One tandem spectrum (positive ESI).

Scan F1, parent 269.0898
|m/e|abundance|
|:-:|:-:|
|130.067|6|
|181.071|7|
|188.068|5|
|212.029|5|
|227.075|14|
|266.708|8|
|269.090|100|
Best ion formula, uncertain: C13H14N2NaO3+. tR 230 s.

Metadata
Source: Homo sapiens
MS platform: maXis
Preparation in this study: Tissue sections extracted with ethyl acetate:methanol:water 2:2:1 (1 ml/g), dried, analysed by LC-MS/MS on a maXis high-resolution QTOF.
Run details: extract: ethyl acetate:methanol:water 2:2:1; clinical group: cystic fibrosis; material: lung tissue
Project: Cystic Fibrosis Human lung tissue
